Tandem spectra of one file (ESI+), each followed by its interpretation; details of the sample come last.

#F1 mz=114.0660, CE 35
114.0662 -> 100 <C4H8N3O+ (precursor)>
86.0717 -> 11 <C3H8N3+ loss of CO>
93.9067 -> 6
C4H8N3O+; most likely C4H7N3O as [M+H]+. No structure assigned. A better scan would help confirm this. Estimated probability 0.72. The spectrum may be mixed. Retention time: 1495 s.
Candidates, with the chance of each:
  Creatinine, CN1CC(=O)NC1=N as [M+H]+, p=0.22
  Creatine, CN(CC(=O)O)C(=N)N as [M+H-H2O]+, p=0.05
  4-methyl-3H-1,2,4-triazole-2-carbaldehyde, CN1C=NN(C=O)C1 as [M+H]+, p=0.03
  none of these, p=0.70

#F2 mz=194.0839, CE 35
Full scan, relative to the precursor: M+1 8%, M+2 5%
194.0839 -> 100 <C7H16NO3S+ (precursor)>
147.0800 -> 59
72.0812 -> 54 <C4H10N+>
123.0108 -> 27 <C3H7O3S+ loss of C4H9N>
135.1168 -> 14
87.0443 -> 9 <C4H7O2+>
148.1118 -> 7
141.0210 -> 6
71.0732 -> 5
91.0544 -> 3 <C7H7+>
145.0243 -> 3
96.9365 -> 2
117.0697 -> 2
C7H16NO3S+; most likely C7H17NO4S as [M+H-H2O]+. No structure assigned. A better scan would help confirm this. Estimated probability 0.71. Retention time: 1495 s.
Candidates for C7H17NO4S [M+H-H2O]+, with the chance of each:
  3-[2-hydroxypropyl(methyl)amino]propane-1-sulfonic acid, CC(O)CN(C)CCCS(=O)(=O)O, p=0.32
  none of these, p=0.68

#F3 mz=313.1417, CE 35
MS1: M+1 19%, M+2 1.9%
91.0545 -> 100 <C7H7+>
149.0230 -> 46 <C8H5O3+>
193.1332 -> 10
[M+H]+ of C19H20O4; probably Benzyl butyl phthalate, CCCCOC(=O)c1ccccc1C(=O)OCc1ccccc1 or a near isomer. Estimated probability 0.86. Retention time: 1498 s.
Candidates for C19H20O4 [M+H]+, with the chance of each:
  Benzyl butyl phthalate, CCCCOC(=O)c1ccccc1C(=O)OCc1ccccc1, p=0.86
  none of these, p=0.14

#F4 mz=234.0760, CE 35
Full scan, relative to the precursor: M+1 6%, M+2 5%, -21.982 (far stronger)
144.9927 -> 100 <C3H6NaO3S+ loss of C4H11NO>
234.0736 -> 33
217.1071 -> 21
112.0734 -> 17 <C4H11NNaO+>
173.0809 -> 16
155.0698 -> 10
70.0034 -> 5
93.8798 -> 4
98.9083 -> 4
Tentatively C[N+](C)(CCO)CCCS(=O)(=O)[O-] (C7H17NO4S, [M+Na]+). Class: Organic sulfonic acids and derivatives. Estimated probability 0.59. Retention time: 1499 s.
Candidates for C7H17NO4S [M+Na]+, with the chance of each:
  C[N+](C)(CCO)CCCS(=O)(=O)[O-], p=0.59
  none of these, p=0.41

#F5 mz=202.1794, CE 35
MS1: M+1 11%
202.1796 -> 100 <C11H24NO2+ (precursor)>
102.0915 -> 34 <C5H12NO+>
62.0606 -> 7 <C2H8NO+>
113.9765 -> 2
98.9884 -> 2
51.9278 -> 2
50.9820 -> 2
[M+H]+ of C11H23NO2, probably 4-Hydroxy-1-(2-hydroxyethyl)-2,2,6,6-tetramethylpiperidine, CC1(C)CC(O)CC(C)(C)N1CCO. Estimated probability 0.75. Retention time: 1502 s.
Candidates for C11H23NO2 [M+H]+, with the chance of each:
  4-Hydroxy-1-(2-hydroxyethyl)-2,2,6,6-tetramethylpiperidine, CC1(C)CC(O)CC(C)(C)N1CCO, p=0.75
  none of these, p=0.25

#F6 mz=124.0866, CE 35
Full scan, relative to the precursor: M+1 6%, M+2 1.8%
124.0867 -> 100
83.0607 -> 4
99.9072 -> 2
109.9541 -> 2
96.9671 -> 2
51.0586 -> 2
Composition C6H10N3+; not identified further. A better scan would help confirm this. Retention time: 1502 s.

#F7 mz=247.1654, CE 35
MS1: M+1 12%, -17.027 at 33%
124.0868 -> 100 <C6H10N3+>
148.0865 -> 6 <C8H10N3+ loss of C4H9N3>
Tentative composition C12H19N6+. Estimated probability 0.74. Retention time: 1506 s.

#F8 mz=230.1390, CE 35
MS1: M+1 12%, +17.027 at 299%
230.1396 -> 100 <C12H16N5+ (precursor)>
124.0867 -> 6 <C6H10N3+>
148.0867 -> 6 <C8H10N3+ loss of C4H6N2>
172.0755 -> 2
135.1170 -> 2
149.0823 -> 2 <C7H9N4+ loss of C5H7N>
137.9662 -> 2
108.1271 -> 1
83.9150 -> 1
56.9346 -> 1
Composition C12H16N5+; not identified further. A better scan would help confirm this. Estimated probability 0.96. Retention time: 1506 s.

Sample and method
Organism or sample type: Mus musculus
Mass spectrometer: Thermo Q Exactive Orbitrap
Preparation in this study: Tissue homogenized in 80% methanol by bead mill, serum extracted with methanol, dried and reconstituted in 50% acetonitrile; ZIC-pHILIC UHPLC on Q Exactive Orbitrap, polarity switching.
Study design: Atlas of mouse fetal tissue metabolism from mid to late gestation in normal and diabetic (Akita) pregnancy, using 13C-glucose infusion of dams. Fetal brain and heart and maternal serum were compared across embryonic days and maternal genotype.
Treatment: 13C-glucose infusion of dam for 3 hours
Time: embryonic day 18
Genotype: Akita diabetic dam
Material: fetal brain
Health: diabetic pregnancy (hyperglycemic)
Study: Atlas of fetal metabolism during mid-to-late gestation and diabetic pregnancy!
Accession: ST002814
